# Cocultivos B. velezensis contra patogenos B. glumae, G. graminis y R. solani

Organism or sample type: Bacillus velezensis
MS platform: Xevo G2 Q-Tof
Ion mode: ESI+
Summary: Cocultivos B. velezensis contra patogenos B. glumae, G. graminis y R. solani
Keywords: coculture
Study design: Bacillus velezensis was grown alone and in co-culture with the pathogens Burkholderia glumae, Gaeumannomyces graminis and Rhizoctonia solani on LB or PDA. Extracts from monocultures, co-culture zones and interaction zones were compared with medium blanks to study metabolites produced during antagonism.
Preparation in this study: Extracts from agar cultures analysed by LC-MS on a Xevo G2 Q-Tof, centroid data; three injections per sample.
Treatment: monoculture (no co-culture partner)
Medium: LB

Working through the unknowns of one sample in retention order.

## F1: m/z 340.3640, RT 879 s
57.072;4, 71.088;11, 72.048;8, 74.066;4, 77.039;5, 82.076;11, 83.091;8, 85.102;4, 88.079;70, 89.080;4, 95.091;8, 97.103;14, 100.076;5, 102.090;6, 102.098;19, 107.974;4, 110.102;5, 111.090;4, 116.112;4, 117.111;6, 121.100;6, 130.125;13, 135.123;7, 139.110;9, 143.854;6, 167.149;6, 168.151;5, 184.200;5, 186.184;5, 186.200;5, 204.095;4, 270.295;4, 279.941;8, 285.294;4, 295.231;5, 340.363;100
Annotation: By mass alone: 85.102 C6H13+, 77.039 C6H5+. No confident formula. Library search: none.

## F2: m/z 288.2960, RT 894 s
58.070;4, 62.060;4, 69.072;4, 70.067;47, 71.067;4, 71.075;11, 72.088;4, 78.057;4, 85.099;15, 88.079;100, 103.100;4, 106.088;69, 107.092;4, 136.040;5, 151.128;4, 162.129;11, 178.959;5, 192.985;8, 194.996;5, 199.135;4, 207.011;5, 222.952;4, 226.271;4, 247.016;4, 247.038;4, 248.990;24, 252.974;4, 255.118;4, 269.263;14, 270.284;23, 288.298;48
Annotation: Mass differences fit H2O to 270.284. No confident formula. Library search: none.

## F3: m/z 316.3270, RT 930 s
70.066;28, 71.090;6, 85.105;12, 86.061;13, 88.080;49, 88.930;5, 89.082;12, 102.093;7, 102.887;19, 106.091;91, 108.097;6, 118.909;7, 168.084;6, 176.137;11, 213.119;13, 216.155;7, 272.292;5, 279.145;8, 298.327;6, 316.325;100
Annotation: By mass alone: 86.061 C4H8NO+, 70.066 C4H8N+. Often a marker: 70.066 (proline immonium); isomers are possible. No confident formula. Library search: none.

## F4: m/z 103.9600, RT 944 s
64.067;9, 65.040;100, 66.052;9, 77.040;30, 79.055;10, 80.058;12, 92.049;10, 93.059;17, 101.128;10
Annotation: No confident formula. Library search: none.

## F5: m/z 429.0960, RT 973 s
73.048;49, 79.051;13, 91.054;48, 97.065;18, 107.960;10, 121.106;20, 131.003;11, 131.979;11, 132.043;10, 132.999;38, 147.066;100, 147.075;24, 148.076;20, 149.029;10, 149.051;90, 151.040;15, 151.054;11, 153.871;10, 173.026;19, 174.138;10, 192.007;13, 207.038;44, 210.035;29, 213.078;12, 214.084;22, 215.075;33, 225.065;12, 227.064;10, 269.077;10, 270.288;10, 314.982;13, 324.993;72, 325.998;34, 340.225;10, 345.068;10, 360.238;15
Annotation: By mass alone: 97.065 C6H9O+, 91.054 C7H7+. Often a marker: 91.054 (benzyl or tropylium); isomers are possible. No confident formula. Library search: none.

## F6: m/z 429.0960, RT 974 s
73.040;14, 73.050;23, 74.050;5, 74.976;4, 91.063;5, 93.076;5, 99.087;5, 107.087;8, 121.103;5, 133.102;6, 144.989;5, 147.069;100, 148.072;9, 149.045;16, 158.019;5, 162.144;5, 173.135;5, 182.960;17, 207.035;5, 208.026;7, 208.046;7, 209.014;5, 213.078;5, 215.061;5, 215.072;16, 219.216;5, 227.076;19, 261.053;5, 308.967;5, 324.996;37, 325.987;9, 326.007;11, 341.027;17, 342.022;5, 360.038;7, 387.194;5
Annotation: By mass alone: 133.102 C10H13+, 73.040 C2H5N2O+. No confident formula. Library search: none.

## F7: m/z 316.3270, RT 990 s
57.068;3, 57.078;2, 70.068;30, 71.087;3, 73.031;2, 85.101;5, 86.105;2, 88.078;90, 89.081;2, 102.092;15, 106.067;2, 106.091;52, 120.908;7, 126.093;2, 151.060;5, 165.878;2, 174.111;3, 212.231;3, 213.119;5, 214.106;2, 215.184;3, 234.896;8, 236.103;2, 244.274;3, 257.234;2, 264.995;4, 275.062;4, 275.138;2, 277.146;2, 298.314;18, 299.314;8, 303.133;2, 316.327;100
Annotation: By mass alone: 102.092 C5H12NO+, 85.101 C6H13+. No confident formula. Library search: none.

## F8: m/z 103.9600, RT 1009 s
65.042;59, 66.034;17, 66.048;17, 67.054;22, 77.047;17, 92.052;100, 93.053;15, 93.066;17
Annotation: No confident formula. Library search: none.
